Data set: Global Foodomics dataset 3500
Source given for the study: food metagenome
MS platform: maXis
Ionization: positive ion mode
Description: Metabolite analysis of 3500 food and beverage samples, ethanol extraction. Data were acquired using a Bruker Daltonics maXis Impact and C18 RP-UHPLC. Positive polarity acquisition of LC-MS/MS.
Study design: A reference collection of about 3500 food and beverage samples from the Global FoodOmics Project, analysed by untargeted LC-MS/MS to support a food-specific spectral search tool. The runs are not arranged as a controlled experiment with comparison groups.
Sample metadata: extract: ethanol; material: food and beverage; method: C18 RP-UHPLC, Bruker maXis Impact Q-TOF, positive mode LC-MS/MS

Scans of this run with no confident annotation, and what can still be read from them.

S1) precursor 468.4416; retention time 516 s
[368.3522,100] C23H46NO2+
[468.4406,65] C29H58NO3+ precursor
[311.2949,56] C20H39O2+
[369.3550,28]
[312.2978,18]
[328.3196,14]
[102.0914,9] C5H12NO+
[329.3238,5]
[123.1178,4] C9H15+
What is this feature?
[M+H]+ of C29H57NO3; a weak lead is CCCCCCCCCCCCCCCCCC(=O)OCCN1C(C)(C)CC(O)CC1(C)C or something close to it. Class: Fatty Acyls.
Candidates for C29H57NO3 [M+H]+, with the chance of each: CCCCCCCCCCCCCCCCCC(=O)OCCN1C(C)(C)CC(O)CC1(C)C, p=63%; none of these, p=37%

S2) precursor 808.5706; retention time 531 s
[184.0731,100] C5H15NO4P+
[808.5800,11]
[146.9827,9]
[185.0768,8]
[625.5184,7]
[749.5104,5]
Best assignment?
Tentative composition C42H83NO11P+. This spectrum alone may not be enough to confirm it.
Candidates for C42H82NO11P [M+H]+, with the chance of each: CCCCCCCCCCCCCCCC(=O)OCC(COP(=O)([O-])OCC[N+](C)(C)C)OC(=O)CCCCCCCC1OOC(CCCCCCCC)O1, p=18%; none of these, p=82%

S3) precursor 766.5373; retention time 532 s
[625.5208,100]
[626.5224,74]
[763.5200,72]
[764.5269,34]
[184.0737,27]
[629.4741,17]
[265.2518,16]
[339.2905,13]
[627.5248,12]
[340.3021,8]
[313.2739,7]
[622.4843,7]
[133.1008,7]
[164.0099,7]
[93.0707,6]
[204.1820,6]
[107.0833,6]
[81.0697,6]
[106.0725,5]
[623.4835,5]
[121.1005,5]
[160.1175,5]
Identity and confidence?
Ion formula C43H77NO8P+; adduct and structure open.

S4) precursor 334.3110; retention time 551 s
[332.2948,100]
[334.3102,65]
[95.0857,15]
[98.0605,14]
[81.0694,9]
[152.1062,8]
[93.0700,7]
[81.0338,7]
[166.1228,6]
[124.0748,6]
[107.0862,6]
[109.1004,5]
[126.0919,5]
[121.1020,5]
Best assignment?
Ion formula C22H40NO+; adduct and structure open.

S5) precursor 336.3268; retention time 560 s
[336.3259,100] C22H42NO+ precursor
[95.0857,10] C7H11+
[154.1224,7] C9H16NO+
[280.2638,7] C18H34NO+ (loss of C4H8)
[97.1013,6] C7H13+
[126.0913,5] C7H12NO+
[133.1006,4] C10H13+
[334.3087,4]
[294.2787,4] C19H36NO+ (loss of C3H6)
[107.0861,4] C8H11+
[238.2175,4] C15H28NO+ (loss of C7H14)
[252.2320,4] C16H30NO+ (loss of C6H12)
[128.1071,4] C7H14NO+
[182.1561,4]
[263.2347,4]
[81.0703,4] C6H9+
[266.2466,3]
[140.1061,3] C8H14NO+
[69.0697,3] C5H9+
[98.0616,3]
[210.1893,3]
[93.0716,3]
Best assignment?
A weak lead: FA 22:2 amide, C22H41NO, [M+H]+. This scan alone may not settle the call.

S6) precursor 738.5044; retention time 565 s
[601.5187,100]
[164.0080,29] C2H8NNaO4P+
[602.5217,28]
[738.5057,21] C39H74NNaO8P+ precursor
[597.4843,18] C37H66NaO4+
[599.5002,11] C37H68NaO4+
[575.5020,11]
[598.4914,10] C37H67NaO4+•
[695.4649,10]
[120.9662,9]
[576.5089,5]
[265.2514,4]
Annotation?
Likely formula C39H74NO8P ([M+Na]+, ion C39H74NNaO8P+). Class: Glycerophospholipids.

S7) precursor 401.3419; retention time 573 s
[401.3411,100] C27H45O2+ precursor
[383.3328,32]
[95.0858,23] C7H11+
[365.3208,21] C27H41+ (loss of 2 H2O)
[175.1129,21]
[159.1173,16] C12H15+
[133.1006,15] C10H13+
[135.1165,13] C10H15+
[81.0707,13] C6H9+
[107.0864,13] C8H11+
[109.1010,12] C8H13+
[149.1322,12] C11H17+
[157.1003,11] C12H13+
[145.1012,10] C11H13+
[177.1274,9] C12H17O+
[173.1325,8] C13H17+
[161.0975,8]
[384.3322,8]
[163.1102,8]
[183.1172,7] C14H15+
[147.1176,7] C11H15+
[163.1483,6] C12H19+
Best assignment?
Likely formula C27H44O2 ([M+H]+, ion C27H45O2+). Class: Steroids and steroid derivatives.
Candidates for C27H44O2 [M+H]+, with the chance of each: alfacalcidol, C=C1C(=CC=C2CCCC3(C)C2CCC3C(C)CCCC(C)C)CC(O)CC1O, p=26%; 7-Oxocholesterol, CC(C)CCCC(C)C1CCC2C3C(=O)C=C4CC(O)CCC4(C)C3CCC12C, p=16%; CC(C)CC=CC(C)C1CCC2C3CC=C4C(O)C(O)CCC4(C)C3CCC12C, p=10%; 5alpha-Cholestane-3,6-dione, CC(C)CCCC(C)C1CCC2C3CC(=O)C4CC(=O)CCC4(C)C3CCC12C, p=7%; Calcidiol, C=C1CCC(O)CC1=CC=C1CCCC2(C)C1CCC2C(C)CCCC(C)(C)O, p=6%; none of these, p=35%

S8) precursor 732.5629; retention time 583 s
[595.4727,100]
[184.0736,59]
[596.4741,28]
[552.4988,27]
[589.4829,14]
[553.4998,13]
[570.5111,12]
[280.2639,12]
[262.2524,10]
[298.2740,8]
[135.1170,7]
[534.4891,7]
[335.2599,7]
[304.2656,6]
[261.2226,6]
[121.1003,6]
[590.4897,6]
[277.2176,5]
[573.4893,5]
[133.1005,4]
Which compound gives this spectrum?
Losses from the precursor: C6H10O5 to 570.5111, C6H12O6 to 552.4988. By mass alone: 135.1170 C10H15+.

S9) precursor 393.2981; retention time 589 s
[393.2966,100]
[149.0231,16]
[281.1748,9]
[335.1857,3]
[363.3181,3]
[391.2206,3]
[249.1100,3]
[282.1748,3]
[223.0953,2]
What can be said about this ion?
Tentative composition C22H42NaO4+.

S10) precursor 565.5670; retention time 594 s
[282.2798,100] C18H36NO+
[310.3113,96] C20H40NO+
[327.3381,27] C20H43N2O+
[283.2820,23]
[311.3140,20]
[309.3273,18] C20H41N2+
[299.3062,18] C18H39N2O+
[281.2966,16]
[565.5696,7] C36H73N2O2+ precursor
[328.3404,5]
What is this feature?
[M+H]+ of C36H72N2O2; a weak lead is N-[2-(hexadecanoylamino)ethyl]octadecanamide, CCCCCCCCCCCCCCCCCC(=O)NCCNC(=O)CCCCCCCCCCCCCCC or something close to it. Class: Fatty Acyls.
Candidates for C36H72N2O2 [M+H]+, with the chance of each: N-[2-(hexadecanoylamino)ethyl]octadecanamide, CCCCCCCCCCCCCCCCCC(=O)NCCNC(=O)CCCCCCCCCCCCCCC, p=43%; none of these, p=57%

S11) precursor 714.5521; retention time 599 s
[262.2530,100] C18H32N+
[263.2566,21]
[516.4769,18] C34H62NO2+
[534.4882,14] C34H64NO3+
[280.2637,12] C18H34NO+
[250.2530,11] C17H32N+
[517.4802,7]
[272.2582,6] C16H34NO2+
[535.4912,5]
[518.4904,5]
[184.0736,5]
[575.5031,5] C37H67O4+
[696.5408,5] C40H74NO8+ (loss of H2O)
[504.4775,4] C33H62NO2+
What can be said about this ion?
A weak lead: HexCer 34:2;O3, C40H75NO9, [M+H]+.

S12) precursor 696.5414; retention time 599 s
[262.2536,100] C18H32N+
[337.2736,27] C21H37O3+
[263.2584,24]
[184.0723,23] C9H12O4+•
[516.4755,21]
[638.4547,18]
[514.4583,16]
[518.4919,12] C34H64NO2+
[515.4594,10]
[517.4849,10]
[696.5385,9] C40H74NO8+ precursor
[694.5296,9]
[250.2560,9]
[639.4614,8]
[693.4680,8]
[693.5228,7]
[280.2603,7]
[233.2261,7] C17H29+
[311.2936,6] C20H39O2+
[338.2793,6]
[339.2868,6]
[107.0855,5] C8H11+
Which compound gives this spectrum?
Likely the lipid HexCer 34:3;O2 (C40H73NO8, [M+H]+).

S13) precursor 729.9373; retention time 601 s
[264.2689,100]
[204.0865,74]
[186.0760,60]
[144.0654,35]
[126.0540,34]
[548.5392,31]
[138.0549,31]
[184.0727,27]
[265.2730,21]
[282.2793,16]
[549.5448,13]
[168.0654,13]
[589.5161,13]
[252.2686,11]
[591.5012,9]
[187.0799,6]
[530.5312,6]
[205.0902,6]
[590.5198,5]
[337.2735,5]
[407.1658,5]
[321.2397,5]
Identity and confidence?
By mass alone: 168.0654 C8H10NO3+, 144.0654 C6H10NO3+, 138.0549 C7H8NO2+.

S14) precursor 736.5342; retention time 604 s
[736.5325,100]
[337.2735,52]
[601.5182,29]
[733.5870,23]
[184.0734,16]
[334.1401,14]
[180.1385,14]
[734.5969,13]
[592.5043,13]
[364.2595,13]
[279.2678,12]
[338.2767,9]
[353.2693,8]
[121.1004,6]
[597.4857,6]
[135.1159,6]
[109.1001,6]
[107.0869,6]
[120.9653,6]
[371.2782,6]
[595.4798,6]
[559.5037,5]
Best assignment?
Not annotated.

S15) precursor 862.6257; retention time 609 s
[264.2694,100] C18H34N+
[520.5089,49] C34H66NO2+
[521.5092,23]
[265.2726,17]
[184.0737,15] C9H12O4+•
[502.5016,13]
[282.2799,10] C18H36NO+
[844.6146,9] C46H86NO12+ (loss of H2O)
[824.3943,8]
[252.2674,7]
[503.4996,6]
[842.3999,5]
[522.5173,5]
[843.4127,4]
[490.1451,4]
What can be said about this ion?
A weak lead: Hex2Cer 34:1;O2, C46H87NO13, [M+H]+.
